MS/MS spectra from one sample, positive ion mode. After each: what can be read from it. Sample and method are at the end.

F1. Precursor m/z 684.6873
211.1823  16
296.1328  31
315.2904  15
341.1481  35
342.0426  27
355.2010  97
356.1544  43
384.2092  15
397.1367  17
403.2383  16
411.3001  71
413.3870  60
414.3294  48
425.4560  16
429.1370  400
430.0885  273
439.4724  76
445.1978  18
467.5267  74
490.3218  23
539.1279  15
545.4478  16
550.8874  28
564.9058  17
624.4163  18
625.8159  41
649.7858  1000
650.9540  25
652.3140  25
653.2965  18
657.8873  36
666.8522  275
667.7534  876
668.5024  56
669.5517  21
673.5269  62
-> Reads as siloxane background ion. This scan alone may not settle the call. RT = 68.9 min

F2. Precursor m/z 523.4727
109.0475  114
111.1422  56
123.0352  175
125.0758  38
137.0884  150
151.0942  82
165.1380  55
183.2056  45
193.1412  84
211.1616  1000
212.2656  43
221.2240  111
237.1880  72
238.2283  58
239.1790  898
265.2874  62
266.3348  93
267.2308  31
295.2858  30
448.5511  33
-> The ion is C33H63O4+. This scan alone may not settle the call. RT = 68.9 min

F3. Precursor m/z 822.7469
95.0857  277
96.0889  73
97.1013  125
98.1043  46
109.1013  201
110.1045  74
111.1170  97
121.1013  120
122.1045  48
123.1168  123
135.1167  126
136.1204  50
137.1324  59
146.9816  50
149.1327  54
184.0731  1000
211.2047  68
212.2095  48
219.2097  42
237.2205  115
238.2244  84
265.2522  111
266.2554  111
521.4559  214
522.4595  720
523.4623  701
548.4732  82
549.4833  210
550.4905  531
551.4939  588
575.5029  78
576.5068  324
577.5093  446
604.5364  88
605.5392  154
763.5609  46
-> Fragments with one fitting formula: 149.1327 C11H17+, 137.1324 C10H17+, 135.1167 C10H15+, 123.1168 C9H15+, 121.1013 C9H13+, 111.1170 C8H15+, 109.1013 C8H13+, 97.1013 C7H13+, 95.0857 C7H11+. RT = 68.9 min

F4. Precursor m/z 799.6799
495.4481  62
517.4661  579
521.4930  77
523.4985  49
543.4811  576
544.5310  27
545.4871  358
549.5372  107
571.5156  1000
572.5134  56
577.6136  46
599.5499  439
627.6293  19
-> Ion formula probably C49H92NaO6+. This scan alone may not settle the call. RT = 69.0 min

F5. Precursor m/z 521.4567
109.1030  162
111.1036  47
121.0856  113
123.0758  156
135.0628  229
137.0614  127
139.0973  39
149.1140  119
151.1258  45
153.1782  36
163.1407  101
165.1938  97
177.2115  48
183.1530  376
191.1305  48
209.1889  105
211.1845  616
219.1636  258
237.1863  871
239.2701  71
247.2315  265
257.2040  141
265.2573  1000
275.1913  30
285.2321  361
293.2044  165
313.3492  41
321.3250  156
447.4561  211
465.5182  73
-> The ion is C33H61O4+. This scan alone may not settle the call. RT = 69.0 min

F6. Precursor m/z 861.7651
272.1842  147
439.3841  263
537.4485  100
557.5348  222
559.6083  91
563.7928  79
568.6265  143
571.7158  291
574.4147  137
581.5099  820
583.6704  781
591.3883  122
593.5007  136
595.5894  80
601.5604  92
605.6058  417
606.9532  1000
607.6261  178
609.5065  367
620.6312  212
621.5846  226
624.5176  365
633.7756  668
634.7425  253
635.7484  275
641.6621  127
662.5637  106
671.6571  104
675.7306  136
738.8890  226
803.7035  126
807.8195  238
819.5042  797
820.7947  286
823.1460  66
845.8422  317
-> Ion formula probably C53H101N2O6+. Another ion of the same compound would help confirm this. RT = 69.0 min

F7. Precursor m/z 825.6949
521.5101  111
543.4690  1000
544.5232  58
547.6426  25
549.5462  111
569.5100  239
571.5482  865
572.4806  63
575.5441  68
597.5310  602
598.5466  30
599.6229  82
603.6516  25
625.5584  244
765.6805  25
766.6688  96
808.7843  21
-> Ion formula probably C51H94NaO6+. This scan alone may not settle the call. RT = 69.0 min

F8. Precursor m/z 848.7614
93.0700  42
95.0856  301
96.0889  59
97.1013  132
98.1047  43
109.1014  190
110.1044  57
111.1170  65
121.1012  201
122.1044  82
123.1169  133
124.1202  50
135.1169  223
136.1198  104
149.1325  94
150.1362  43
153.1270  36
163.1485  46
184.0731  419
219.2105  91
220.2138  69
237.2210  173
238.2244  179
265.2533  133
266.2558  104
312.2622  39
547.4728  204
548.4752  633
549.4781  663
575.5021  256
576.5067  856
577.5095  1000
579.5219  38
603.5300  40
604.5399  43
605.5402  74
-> Fragments with one fitting formula: 149.1325 C11H17+, 135.1169 C10H15+, 123.1169 C9H15+, 121.1012 C9H13+, 111.1170 C8H15+, 109.1014 C8H13+, 97.1013 C7H13+, 95.0856 C7H11+. RT = 69.0 min

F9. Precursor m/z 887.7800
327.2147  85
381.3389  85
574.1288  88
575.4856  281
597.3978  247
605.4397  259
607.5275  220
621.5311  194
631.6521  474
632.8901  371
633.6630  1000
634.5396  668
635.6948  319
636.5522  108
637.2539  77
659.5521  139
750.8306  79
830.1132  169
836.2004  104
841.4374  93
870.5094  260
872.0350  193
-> Ion formula probably C55H103N2O6+. Another ion of the same compound would help confirm this. RT = 69.1 min.
Fragment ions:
- 607.5275: C38H71O5+
- 621.5311: C38H71NO5+•
- 631.6521: C42H83N2O+
- 633.6630: C42H85N2O+
- 634.5396: C39H72NO5+

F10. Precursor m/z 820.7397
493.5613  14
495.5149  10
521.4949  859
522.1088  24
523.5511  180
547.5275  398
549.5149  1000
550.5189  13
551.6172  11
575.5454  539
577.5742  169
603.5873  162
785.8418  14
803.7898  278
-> The ion is C51H98NO6+. This scan alone may not settle the call. RT = 69.1 min

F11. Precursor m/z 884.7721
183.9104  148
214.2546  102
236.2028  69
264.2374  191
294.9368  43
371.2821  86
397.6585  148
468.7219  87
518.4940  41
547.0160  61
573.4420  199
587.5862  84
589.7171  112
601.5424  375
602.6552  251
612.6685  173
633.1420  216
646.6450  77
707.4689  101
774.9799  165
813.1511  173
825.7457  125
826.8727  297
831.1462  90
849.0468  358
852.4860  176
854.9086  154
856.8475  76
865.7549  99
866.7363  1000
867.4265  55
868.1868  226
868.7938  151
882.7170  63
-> Ion formula probably C56H102NO6+. RT = 69.1 min

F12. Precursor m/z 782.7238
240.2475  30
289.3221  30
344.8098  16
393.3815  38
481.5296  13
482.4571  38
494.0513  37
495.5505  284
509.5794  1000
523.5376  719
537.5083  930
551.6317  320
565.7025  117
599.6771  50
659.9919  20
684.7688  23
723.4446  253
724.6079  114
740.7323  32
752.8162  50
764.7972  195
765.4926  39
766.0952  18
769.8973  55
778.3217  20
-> Ion formula probably C48H96NO6+. Some main peaks are unassigned, so the spectrum may be mixed. RT = 69.2 min

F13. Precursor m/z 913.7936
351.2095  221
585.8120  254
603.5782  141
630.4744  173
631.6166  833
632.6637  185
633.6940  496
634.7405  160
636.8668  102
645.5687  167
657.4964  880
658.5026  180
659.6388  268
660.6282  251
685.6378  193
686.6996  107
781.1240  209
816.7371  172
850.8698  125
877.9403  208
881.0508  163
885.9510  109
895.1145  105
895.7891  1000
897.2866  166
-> Ion formula probably C57H105N2O6+. Another ion of the same compound would help confirm this. RT = 69.2 min.
Fragment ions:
- 351.2095: C27H27+
- 630.4744: C38H64NO6+
- 633.6940: C44H89O+
- 645.5687: C41H75NO4+•
- 657.4964: C40H67NO6+•
- 659.6388: C47H81N+•
- 660.6282: C43H82NO3+
- 816.7371: C56H96O3+•
- 895.7891: C57H103N2O5+ (H2O lost)

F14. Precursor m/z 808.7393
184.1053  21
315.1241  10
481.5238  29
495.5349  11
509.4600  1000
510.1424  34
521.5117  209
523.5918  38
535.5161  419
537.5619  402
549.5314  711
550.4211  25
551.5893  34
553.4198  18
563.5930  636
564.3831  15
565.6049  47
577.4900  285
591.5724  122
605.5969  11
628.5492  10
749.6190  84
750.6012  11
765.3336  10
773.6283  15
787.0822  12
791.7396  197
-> Ion formula probably C50H98NO6+. RT = 69.2 min

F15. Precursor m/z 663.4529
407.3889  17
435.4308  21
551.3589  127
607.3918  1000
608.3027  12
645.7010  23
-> Ion formula probably C37H59N8OS+. This scan alone may not settle the call. RT = 69.3 min.
Fragment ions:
- 607.3918: C33H51N8OS+ (C4H8 lost)

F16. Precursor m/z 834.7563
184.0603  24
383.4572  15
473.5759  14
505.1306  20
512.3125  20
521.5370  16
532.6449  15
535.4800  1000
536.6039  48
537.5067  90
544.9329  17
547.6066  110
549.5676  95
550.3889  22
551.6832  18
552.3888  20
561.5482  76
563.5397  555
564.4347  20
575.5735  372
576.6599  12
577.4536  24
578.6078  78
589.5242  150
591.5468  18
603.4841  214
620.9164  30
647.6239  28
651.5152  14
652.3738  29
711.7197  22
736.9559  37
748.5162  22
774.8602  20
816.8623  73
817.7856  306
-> The ion is C52H100NO6+. RT = 69.3 min

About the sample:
Source: Homo sapiens
Acquired on: LTQ Orbitrap Velos
Sample metadata: strain: Calu-3; treatment: mock infection; time: 36 h; extract: MPLEx chloroform/methanol, organic phase (lipids); method: lipidomics LC-MS/MS, positive mode, C18 column, LTQ Orbitrap Velos; material: cultured lung cells, lipid extract
Dataset: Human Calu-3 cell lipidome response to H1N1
